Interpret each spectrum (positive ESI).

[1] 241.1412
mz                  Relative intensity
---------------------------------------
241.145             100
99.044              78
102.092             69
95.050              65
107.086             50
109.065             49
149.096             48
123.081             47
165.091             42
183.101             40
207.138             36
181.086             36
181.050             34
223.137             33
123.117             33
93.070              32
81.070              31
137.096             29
Low-mass fragments fit 102.092 C5H12NO+. Elutes at 1.5 min.

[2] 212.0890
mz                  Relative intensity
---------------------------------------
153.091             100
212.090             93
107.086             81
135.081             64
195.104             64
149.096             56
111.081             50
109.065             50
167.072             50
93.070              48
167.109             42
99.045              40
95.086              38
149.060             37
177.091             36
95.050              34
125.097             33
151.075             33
Tentative composition C8H15NNaO4+. Elutes at 1.5 min.

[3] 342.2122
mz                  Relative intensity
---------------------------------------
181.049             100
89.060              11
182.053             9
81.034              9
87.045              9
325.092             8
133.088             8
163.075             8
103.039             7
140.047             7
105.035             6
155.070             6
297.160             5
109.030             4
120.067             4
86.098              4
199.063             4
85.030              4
C14H32NO8+; most likely C14H28O8 as [M+NH4]+. No structure assigned. A better scan would help confirm this. Elutes at 1.6 min.
Annotated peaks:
- 81.034 = C5H5O+
- 89.060 = C4H9O2+
- 103.039 = C4H7O3+
- 155.070 = C8H11O3+ (C6H21NO5 lost)
- 163.075 = C10H11O2+ (C4H21NO6 lost)
- 181.049 = C9H9O4+ (C5H23NO4 lost)
Possible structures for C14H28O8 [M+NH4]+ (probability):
- CCOC(=O)COCCOCCOCCOCCOCCO 10%
- something else 90%

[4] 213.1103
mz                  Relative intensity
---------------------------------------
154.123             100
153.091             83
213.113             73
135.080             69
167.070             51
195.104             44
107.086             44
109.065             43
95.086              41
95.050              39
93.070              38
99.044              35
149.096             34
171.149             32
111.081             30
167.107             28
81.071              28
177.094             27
Low-mass fragments fit 149.096 C10H13O+, 135.080 C9H11O+. Elutes at 1.6 min.

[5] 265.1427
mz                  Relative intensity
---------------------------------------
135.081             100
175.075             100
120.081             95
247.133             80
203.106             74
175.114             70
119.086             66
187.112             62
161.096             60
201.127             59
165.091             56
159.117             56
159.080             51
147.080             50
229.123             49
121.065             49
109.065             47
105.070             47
Mass differences fit H2O to 247.133, 2 H2O to 229.123, CH2O2 + H2O to 201.127, C6H10O4 to 119.086. Low-mass fragments fit 159.117 C12H15+, 135.081 C9H11O+, 121.065 C8H9O+, 120.081 C8H10N+, 119.086 C9H11+, 109.065 C7H9O+, 105.070 C8H9+. Often a marker: 120.081 (phenylalanine immonium); isomers are possible. Elutes at 1.6 min.

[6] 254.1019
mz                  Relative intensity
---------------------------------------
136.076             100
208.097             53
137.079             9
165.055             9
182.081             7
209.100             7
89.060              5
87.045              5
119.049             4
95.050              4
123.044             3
Likely N-Lactoyl-tyrosine (N-Lac-Tyr), CC(O)C(=O)NC(Cc1ccc(O)cc1)C(=O)O (C12H15NO5, [M+H]+). Elutes at 1.7 min.
Annotated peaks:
- 87.045 = C4H7O2+ (C8H9NO3 lost)
- 89.060 = C4H9O2+ (C8H7NO3 lost)
- 119.049 = C8H7O+ (C4H9NO4 lost)
- 136.076 = C8H10NO+ tyrosine immonium
- 165.055 = C9H9O3+ (piece *C(Cc1ccc(O)cc1)C(=O)O)
- 182.081 = C9H12NO3+ (piece *NC(Cc1ccc(O)cc1)C(=O)O)
- 208.097 = C11H14NO3+ (CH2O2 lost)
Possible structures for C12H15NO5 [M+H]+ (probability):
- N-Lactoyl-tyrosine (N-Lac-Tyr), CC(O)C(=O)NC(Cc1ccc(O)cc1)C(=O)O 87%
- something else 13%

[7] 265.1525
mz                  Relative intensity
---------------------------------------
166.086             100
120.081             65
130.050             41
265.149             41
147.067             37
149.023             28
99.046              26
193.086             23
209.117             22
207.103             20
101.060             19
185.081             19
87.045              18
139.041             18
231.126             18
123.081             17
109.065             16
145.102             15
Low-mass fragments fit 130.050 C5H8NO3+, 123.081 C8H11O+, 109.065 C7H9O+, 101.060 C5H9O2+, 87.045 C4H7O2+. Elutes at 1.7 min.

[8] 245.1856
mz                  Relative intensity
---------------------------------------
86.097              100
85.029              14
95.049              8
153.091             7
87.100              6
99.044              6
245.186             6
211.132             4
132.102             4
[M+H]+ of C12H24N2O3; a weak lead is Leucylleucine, CC(C)CC(N)C(=O)NC(CC(C)C)C(=O)O or something close to it. Elutes at 1.8 min.
Annotated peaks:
- 85.029 = C4H5O2+ (C8H20N2O lost)
- 86.097 = C5H12N+ (C7H13NO3 lost)
- 95.049 = C6H7O+ (C6H18N2O2 lost)
- 99.044 = C5H7O2+ (C7H18N2O lost)
- 153.091 = C9H13O2+ (C3H12N2O lost)
- 245.186 = C12H25N2O3+ precursor
Possible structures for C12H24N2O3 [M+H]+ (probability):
- Leucylleucine, CC(C)CC(N)C(=O)NC(CC(C)C)C(=O)O 54%
- H-Leu-Ile-OH, CCC(C)C(NC(=O)C(N)CC(C)C)C(=O)O 5%
- H-Ile-Leu-OH, CCC(C)C(N)C(=O)NC(CC(C)C)C(=O)O 4%
- Isoleucylisoleucine, CCC(C)C(N)C(=O)NC(C(=O)O)C(C)CC 3%
- something else 34%

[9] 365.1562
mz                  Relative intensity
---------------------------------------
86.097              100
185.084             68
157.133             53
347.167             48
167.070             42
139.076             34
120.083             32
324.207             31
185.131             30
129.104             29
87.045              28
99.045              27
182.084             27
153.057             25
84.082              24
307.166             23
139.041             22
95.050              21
Low-mass fragments fit 157.133 C8H17N2O+, 86.097 C5H12N+. Often a marker: 86.097 (leucine or isoleucine immonium); isomers are possible. Elutes at 1.8 min.

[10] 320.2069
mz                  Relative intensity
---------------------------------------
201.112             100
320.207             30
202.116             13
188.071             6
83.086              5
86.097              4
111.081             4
Tentative composition C15H30NO6+. This ion alone may not settle the call. Elutes at 1.8 min.
Annotated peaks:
- 83.086 = C6H11+
- 111.081 = C7H11O+
- 201.112 = C10H17O4+ (C5H13NO2 lost)
- 320.207 = C15H30NO6+ precursor

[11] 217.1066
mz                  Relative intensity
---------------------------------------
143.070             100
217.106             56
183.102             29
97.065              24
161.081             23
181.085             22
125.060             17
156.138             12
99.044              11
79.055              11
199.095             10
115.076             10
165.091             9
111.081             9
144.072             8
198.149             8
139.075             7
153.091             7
C10H17O5+; most likely C10H16O5 as [M+H]+. No structure assigned. Elutes at 1.9 min.
Annotated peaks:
- 79.055 = C6H7+ (C4H10O5 lost)
- 97.065 = C6H9O+ (C4H8O4 lost)
- 99.044 = C5H7O2+ (C5H10O3 lost)
- 111.081 = C7H11O+ (C3H6O4 lost)
- 115.076 = C6H11O2+ (C4H6O3 lost)
- 125.060 = C7H9O2+ (C3H8O3 lost)
- 139.075 = C8H11O2+ (C2H6O3 lost)
- 143.070 = C7H11O3+ (C3H6O2 lost)
- 153.091 = C9H13O2+ (CH2O2 + H2O lost)
- 161.081 = C7H13O4+ (C3H4O lost)
- 181.085 = C10H13O3+ (2 H2O lost)
- 217.106 = C10H17O5+ precursor

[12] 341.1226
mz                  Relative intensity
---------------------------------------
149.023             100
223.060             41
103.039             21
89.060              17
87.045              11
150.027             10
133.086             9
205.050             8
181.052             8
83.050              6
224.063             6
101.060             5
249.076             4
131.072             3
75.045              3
Tentative composition C16H21O8+. Elutes at 1.9 min.
Annotated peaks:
- 83.050 = C5H7O+
- 87.045 = C4H7O2+
- 89.060 = C4H9O2+
- 101.060 = C5H9O2+
- 103.039 = C4H7O3+
- 133.086 = C6H13O3+
- 149.023 = C8H5O3+ (C8H16O5 lost)
- 205.050 = C11H9O4+ (C5H12O4 lost)
- 223.060 = C11H11O5+ (C5H10O3 lost)
- 249.076 = C13H13O5+ (C3H8O3 lost)

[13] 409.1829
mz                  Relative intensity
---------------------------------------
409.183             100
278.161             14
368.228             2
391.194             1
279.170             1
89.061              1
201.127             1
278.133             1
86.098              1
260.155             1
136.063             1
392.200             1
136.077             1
Tentative composition C16H34KO9+. This ion alone may not settle the call. Elutes at 2.0 min.

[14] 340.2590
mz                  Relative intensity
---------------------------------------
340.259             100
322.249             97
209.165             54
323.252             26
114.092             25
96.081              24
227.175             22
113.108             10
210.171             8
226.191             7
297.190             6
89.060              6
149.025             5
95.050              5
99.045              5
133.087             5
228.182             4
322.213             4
[M+H]+ of C18H33N3O3; best candidate, uncertain: O=C1CCCCCNC(=O)CCCCCNC(=O)CCCCCN1. Elutes at 2.0 min.
Annotated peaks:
- 95.050 = C6H7O+
- 96.081 = C6H10N+
- 113.108 = C6H13N2+
- 114.092 = C6H12NO+
- 209.165 = C12H21N2O+ (C6H13NO2 lost)
- 226.191 = C12H24N3O+ (C6H10O2 lost)
- 227.175 = C12H23N2O2+ (C6H11NO lost)
- 322.249 = C18H32N3O2+ (H2O lost)
- 340.259 = C18H34N3O3+ precursor
Possible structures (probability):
- O=C1CCCCCNC(=O)CCCCCNC(=O)CCCCCN1 as [M+H]+ 51%
- 6-[6-(6-aminohexanoylamino)hexanoylamino]hexanoic acid, NCCCCCC(=O)NCCCCCC(=O)NCCCCCC(=O)O as [M+H-H2O]+ 4%
- something else 45%

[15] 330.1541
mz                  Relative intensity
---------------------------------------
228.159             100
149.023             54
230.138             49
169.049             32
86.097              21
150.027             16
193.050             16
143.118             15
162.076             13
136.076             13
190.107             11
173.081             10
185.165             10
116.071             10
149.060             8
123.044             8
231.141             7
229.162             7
Ranked ion formulas (unconfirmed): C15H24NO7+, score 0.49. Low-mass fragments fit 173.081 C8H13O4+, 162.076 C6H12NO4+, 143.118 C7H15N2O+, 136.076 C8H10NO+, 123.044 C7H7O2+, 116.071 C5H10NO2+, 86.097 C5H12N+. Often a marker: 86.097 (leucine or isoleucine immonium); isomers are possible. Elutes at 2.0 min.

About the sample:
Source: Homo sapiens
MS platform: Q Exactive
Preparation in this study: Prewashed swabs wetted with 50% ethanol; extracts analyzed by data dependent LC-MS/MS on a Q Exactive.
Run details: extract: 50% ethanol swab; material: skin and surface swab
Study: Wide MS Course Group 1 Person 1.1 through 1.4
